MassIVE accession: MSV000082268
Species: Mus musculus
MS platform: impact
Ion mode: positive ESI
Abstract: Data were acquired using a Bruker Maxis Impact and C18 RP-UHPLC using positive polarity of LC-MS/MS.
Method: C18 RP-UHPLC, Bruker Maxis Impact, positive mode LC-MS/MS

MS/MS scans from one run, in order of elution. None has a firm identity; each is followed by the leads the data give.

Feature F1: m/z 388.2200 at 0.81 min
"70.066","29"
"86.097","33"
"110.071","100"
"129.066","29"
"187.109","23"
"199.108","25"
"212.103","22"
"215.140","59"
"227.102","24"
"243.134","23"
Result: Likely formula C16H29N5O6 ([M+H]+, ion C16H30N5O6+). This scan alone may not settle the call.
Ranked candidates for C16H29N5O6 [M+H]+: Gln-Gln-Leu, CC(C)CC(NC(=O)C(CCC(N)=O)NC(=O)C(N)CCC(N)=O)C(=O)O 25%; Gln-Gln-Ile, CCC(C)C(NC(=O)C(CCC(N)=O)NC(=O)C(N)CCC(N)=O)C(=O)O 14%; something else 61%

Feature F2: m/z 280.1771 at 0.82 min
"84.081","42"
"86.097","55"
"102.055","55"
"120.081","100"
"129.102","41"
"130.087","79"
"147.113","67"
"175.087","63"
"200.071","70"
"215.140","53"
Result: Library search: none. Formula: undetermined. By mass alone: 102.055 C4H8NO2+, 86.097 C5H12N+, 84.081 C5H10N+. Often a marker: 86.097 (leucine or isoleucine immonium), 84.081 (lysine or pipecolate immonium); isomers are possible.

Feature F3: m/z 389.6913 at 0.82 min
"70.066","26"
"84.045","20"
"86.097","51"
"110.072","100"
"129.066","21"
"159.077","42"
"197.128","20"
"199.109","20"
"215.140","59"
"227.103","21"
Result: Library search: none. Formula: undetermined. By mass alone: 86.097 C5H12N+, 84.045 C4H6NO+, 70.066 C4H8N+. Often a marker: 86.097 (leucine or isoleucine immonium), 84.045 (glutamate or glutamine fragment), 70.066 (proline immonium); isomers are possible.

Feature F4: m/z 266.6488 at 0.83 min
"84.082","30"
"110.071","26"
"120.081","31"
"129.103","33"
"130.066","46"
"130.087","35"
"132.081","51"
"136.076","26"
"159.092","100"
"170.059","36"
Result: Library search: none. Formula: undetermined.

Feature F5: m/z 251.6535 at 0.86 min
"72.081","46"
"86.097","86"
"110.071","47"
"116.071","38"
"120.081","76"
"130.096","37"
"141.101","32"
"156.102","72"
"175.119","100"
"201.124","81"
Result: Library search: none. Formula: undetermined.

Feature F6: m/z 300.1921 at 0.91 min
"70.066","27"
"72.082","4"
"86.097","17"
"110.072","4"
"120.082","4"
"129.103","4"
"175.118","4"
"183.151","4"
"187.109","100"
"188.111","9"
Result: Likely formula C14H25N3O4 ([M+H]+, ion C14H26N3O4+).
Ranked candidates for C14H25N3O4 [M+H]+: Ile-Pro-Ala, CCC(C)C(N)C(=O)N1CCCC1C(=O)NC(C)C(=O)O 16%; Leu-Pro-Ala, CC(C)CC(N)C(=O)N1CCCC1C(=O)NC(C)C(=O)O 11%; something else 73%

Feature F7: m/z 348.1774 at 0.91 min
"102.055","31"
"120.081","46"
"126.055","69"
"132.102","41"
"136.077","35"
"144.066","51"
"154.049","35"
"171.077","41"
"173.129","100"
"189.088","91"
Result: Likely formula C14H25N3O7 ([M+H]+, ion C14H26N3O7+).
Ranked candidates for C14H25N3O7 [M+H]+: Ser-Glu-Ile, CCC(C)C(NC(=O)C(CCC(=O)O)NC(=O)C(N)CO)C(=O)O 15%; Ser-Glu-Leu, CC(C)CC(NC(=O)C(CCC(=O)O)NC(=O)C(N)CO)C(=O)O 7%; something else 78%

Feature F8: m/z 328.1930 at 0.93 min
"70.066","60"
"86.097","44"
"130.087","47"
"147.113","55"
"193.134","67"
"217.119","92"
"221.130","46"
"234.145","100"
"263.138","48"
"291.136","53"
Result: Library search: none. Formula: undetermined. By mass alone: 86.097 C5H12N+, 70.066 C4H8N+. Often a marker: 86.097 (leucine or isoleucine immonium), 70.066 (proline immonium); isomers are possible.

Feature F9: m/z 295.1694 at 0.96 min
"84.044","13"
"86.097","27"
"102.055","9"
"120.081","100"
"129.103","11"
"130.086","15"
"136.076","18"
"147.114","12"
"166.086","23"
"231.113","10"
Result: Likely formula C15H22N2O4 ([M+H]+, ion C15H23N2O4+). Likely class: Carboxylic acids and derivatives.
Ranked candidates for C15H22N2O4 [M+H]+: 2-(6-aminohexanoylamino)-3-(4-hydroxyphenyl)propanoic acid, NCCCCCC(=O)NC(Cc1ccc(O)cc1)C(=O)O 14%; H-Leu-Tyr-OH, CC(C)CC(N)C(=O)NC(Cc1ccc(O)cc1)C(=O)O 13%; Ile-Tyr, CCC(C)C(N)C(=O)NC(Cc1ccc(O)cc1)C(=O)O 4%; something else 69%

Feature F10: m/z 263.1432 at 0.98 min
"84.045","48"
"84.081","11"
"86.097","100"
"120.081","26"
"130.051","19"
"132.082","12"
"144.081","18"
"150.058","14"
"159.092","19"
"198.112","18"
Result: Likely formula C11H22N2O3S ([M+H]+, ion C11H23N2O3S+). Likely class: Carboxylic acids and derivatives. This scan alone may not settle the call.

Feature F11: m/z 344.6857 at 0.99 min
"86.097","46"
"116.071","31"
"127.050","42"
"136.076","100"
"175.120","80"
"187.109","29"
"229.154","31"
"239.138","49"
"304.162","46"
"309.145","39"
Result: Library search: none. Formula: undetermined. By mass alone: 116.071 C5H10NO2+, 86.097 C5H12N+. Often a marker: 86.097 (leucine or isoleucine immonium); isomers are possible.

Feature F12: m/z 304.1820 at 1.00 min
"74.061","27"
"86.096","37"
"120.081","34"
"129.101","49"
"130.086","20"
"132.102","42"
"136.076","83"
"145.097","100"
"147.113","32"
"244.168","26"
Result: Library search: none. Formula: undetermined. By mass alone: 86.096 C5H12N+, 74.061 C3H8NO+. Often a marker: 86.096 (leucine or isoleucine immonium); isomers are possible.

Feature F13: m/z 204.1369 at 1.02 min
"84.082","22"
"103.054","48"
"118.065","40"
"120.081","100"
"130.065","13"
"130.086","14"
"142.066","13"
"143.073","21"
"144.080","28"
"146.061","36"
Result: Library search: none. Tentative formulas, best first: C13H18NO+, score 0.31. By mass alone: 84.082 C5H10N+. Often a marker: 84.082 (lysine or pipecolate immonium); isomers are possible.

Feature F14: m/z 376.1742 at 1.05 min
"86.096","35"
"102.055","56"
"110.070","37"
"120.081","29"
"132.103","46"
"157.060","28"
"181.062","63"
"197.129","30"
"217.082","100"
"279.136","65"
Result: Likely formula C15H25N3O8 ([M+H]+, ion C15H26N3O8+). Likely class: Polypeptides. This scan alone may not settle the call.
Ranked candidates for C15H25N3O8 [M+H]+: Asp-Glu-Leu, CC(C)CC(NC(=O)C(CCC(=O)O)NC(=O)C(N)CC(=O)O)C(=O)O 9%; Asp-Glu-Ile, CCC(C)C(NC(=O)C(CCC(=O)O)NC(=O)C(N)CC(=O)O)C(=O)O 6%; Glu-Asp-Ile, CCC(C)C(NC(=O)C(CC(=O)O)NC(=O)C(N)CCC(=O)O)C(=O)O 4%; something else 81%

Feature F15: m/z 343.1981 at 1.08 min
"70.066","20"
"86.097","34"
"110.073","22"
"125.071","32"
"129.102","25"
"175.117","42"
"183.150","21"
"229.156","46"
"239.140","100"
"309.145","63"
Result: Likely formula C15H26N4O5 ([M+H]+, ion C15H27N4O5+).

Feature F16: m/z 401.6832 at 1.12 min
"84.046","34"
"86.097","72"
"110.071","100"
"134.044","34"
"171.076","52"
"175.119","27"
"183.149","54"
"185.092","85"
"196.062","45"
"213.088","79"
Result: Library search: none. Formula: undetermined. By mass alone: 86.097 C5H12N+, 84.046 C4H6NO+. Often a marker: 86.097 (leucine or isoleucine immonium), 84.046 (glutamate or glutamine fragment); isomers are possible.

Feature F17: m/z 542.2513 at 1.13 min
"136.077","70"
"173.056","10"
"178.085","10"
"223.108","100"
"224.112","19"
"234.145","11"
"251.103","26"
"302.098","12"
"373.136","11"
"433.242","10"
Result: Ion formula probably C21H37N5NaO10+. Another ion of the same compound would help confirm this.

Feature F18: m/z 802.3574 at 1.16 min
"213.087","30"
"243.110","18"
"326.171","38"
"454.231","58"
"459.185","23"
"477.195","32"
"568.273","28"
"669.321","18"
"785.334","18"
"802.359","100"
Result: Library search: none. Formula: undetermined. Neutral losses: NH3 to 785.334.

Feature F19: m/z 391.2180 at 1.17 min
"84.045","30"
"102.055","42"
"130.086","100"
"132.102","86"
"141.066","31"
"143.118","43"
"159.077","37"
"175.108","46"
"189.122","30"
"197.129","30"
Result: Ion formula probably C16H31N4O7+.
Ranked candidates for C16H30N4O7 [M+H]+: CC(C)CC(NC(=O)CNC(=O)C(NC(=O)C(N)C(C)O)C(C)O)C(=O)O (in silico) 8%; CCC(C)C(NC(=O)CNC(=O)C(NC(=O)C(N)C(C)O)C(C)O)C(=O)O (in silico) 5%; something else 87%

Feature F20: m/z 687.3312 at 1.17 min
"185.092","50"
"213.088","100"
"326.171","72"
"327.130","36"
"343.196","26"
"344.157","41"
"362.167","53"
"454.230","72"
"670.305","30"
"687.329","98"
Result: Likely formula C28H46N8O12 ([M+H]+, ion C28H47N8O12+).

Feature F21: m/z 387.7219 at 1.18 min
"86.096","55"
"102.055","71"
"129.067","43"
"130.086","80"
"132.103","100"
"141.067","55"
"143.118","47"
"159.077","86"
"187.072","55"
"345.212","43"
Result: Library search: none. Formula: undetermined. By mass alone: 102.055 C4H8NO2+, 86.096 C5H12N+. Often a marker: 86.096 (leucine or isoleucine immonium); isomers are possible.

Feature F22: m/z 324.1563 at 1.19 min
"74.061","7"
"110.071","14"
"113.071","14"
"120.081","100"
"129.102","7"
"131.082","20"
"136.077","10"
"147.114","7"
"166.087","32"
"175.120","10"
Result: [M+H]+ of C15H21N3O5; a weak lead is Gly-Thr-Phe, CC(O)C(NC(=O)CN)C(=O)NC(Cc1ccccc1)C(=O)O or something close to it.
Ranked candidates for C15H21N3O5 [M+H]+: Gly-Thr-Phe, CC(O)C(NC(=O)CN)C(=O)NC(Cc1ccccc1)C(=O)O 59%; Thr-Gly-Phe, CC(O)C(N)C(=O)NCC(=O)NC(Cc1ccccc1)C(=O)O 5%; something else 36%

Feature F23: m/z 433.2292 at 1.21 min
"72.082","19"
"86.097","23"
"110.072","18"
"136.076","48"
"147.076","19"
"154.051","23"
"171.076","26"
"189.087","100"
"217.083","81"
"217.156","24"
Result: Likely formula C18H32N4O8 ([M+H]+, ion C18H33N4O8+).
Ranked candidates for C18H32N4O8 [M+H]+: CC(C)C(NC(=O)C(NC(=O)C(CCC(=O)O)NC(=O)C(N)CO)C(C)C)C(=O)O (in silico) 11%; CC(C)C(NC(=O)C(NC(=O)C(NC(=O)C(N)CC(=O)O)C(C)O)C(C)C)C(=O)O (in silico) 3%; something else 86%

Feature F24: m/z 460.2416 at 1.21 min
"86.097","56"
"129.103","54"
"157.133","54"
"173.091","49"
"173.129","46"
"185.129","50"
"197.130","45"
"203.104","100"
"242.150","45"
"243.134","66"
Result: Likely formula C19H33N5O8 ([M+H]+, ion C19H34N5O8+). This scan alone may not settle the call.

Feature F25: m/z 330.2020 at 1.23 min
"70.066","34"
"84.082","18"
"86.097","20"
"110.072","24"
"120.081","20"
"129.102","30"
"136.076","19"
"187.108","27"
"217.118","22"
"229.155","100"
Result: Likely formula C15H27N3O5 ([M+H]+, ion C15H28N3O5+).
Ranked candidates for C15H27N3O5 [M+H]+: Thr-Pro-Ile, CCC(C)C(NC(=O)C1CCCN1C(=O)C(N)C(C)O)C(=O)O 30%; Thr-Pro-Leu, CC(C)CC(NC(=O)C1CCCN1C(=O)C(N)C(C)O)C(=O)O 6%; something else 64%

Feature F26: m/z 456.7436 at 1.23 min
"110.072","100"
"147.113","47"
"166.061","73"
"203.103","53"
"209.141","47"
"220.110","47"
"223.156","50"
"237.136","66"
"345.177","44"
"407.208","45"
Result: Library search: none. Formula: undetermined.

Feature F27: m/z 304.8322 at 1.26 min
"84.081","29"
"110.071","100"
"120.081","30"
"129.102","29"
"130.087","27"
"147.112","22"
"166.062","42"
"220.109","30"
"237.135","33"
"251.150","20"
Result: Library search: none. Formula: undetermined. By mass alone: 84.081 C5H10N+. Often a marker: 84.081 (lysine or pipecolate immonium); isomers are possible.

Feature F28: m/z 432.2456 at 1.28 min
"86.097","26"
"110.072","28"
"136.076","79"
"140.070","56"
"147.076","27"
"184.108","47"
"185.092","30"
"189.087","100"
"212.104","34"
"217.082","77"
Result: Likely formula C18H33N5O7 ([M+H]+, ion C18H34N5O7+).
Ranked candidates for C18H33N5O7 [M+H]+: CC(C)CC(NC(=O)C(C)NC(=O)C(NC(=O)C(N)CCC(N)=O)C(C)O)C(=O)O (in silico) 7%; CCC(C)C(NC(=O)C(C)NC(=O)C(NC(=O)C(N)CCC(N)=O)C(C)O)C(=O)O (in silico) 5%; something else 88%

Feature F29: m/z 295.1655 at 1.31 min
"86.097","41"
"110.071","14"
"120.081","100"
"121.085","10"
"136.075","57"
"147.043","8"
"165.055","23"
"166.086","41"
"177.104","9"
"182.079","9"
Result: [M+H]+ of C15H22N2O4; probably H-Tyr-Leu-OH, CC(C)CC(NC(=O)C(N)Cc1ccc(O)cc1)C(=O)O or a near isomer. Likely class: Carboxylic acids and derivatives.

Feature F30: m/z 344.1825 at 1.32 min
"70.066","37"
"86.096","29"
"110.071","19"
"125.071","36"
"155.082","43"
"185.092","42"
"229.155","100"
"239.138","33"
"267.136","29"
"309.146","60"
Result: [M+H]+ of C15H25N3O6; a weak lead is Asp-Pro-Ile, CCC(C)C(NC(=O)C1CCCN1C(=O)C(N)CC(=O)O)C(=O)O or something close to it.
Ranked candidates for C15H25N3O6 [M+H]+: Asp-Pro-Ile, CCC(C)C(NC(=O)C1CCCN1C(=O)C(N)CC(=O)O)C(=O)O 16%; Asp-Pro-Leu, CC(C)CC(NC(=O)C1CCCN1C(=O)C(N)CC(=O)O)C(=O)O 12%; something else 72%
